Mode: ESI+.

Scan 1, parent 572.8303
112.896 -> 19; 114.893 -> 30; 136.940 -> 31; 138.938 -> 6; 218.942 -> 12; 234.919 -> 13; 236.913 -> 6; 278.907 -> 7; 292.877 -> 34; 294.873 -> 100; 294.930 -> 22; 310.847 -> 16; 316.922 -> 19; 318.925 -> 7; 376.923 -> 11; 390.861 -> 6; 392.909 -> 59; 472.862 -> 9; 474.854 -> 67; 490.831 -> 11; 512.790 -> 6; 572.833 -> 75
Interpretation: Reads as inorganic or metal-containing ion. Estimated probability 0.80. RT = 0.4 min

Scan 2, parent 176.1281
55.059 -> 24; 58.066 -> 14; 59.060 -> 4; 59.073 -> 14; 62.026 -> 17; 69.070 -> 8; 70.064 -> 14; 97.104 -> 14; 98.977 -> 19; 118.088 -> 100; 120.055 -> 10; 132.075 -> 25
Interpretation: Ion C8H18NO3+, likely [M+H]+ of C8H17NO3; structure open. Estimated probability 0.76. RT = 0.5 min.
Peaks: m/z 58.066 C3H8N+; m/z 69.070 C5H9+; m/z 70.064 C4H8N+; m/z 118.088 C5H12NO2+ (C3H6O lost)

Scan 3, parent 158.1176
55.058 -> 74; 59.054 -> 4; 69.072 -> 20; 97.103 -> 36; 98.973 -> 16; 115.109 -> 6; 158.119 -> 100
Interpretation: Best ion formula, uncertain: C8H16NO2+. This ion alone may not settle the call. Much of the strong signal is not assigned to this ion. RT = 0.5 min

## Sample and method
Organism or sample type: Homo sapiens
Study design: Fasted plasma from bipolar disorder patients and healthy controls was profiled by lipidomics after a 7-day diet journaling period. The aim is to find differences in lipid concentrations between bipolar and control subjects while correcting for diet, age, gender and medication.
Sample: clinical group: bipolar disorder (type I); material: fasted plasma; method: positive mode QTOF
Dataset: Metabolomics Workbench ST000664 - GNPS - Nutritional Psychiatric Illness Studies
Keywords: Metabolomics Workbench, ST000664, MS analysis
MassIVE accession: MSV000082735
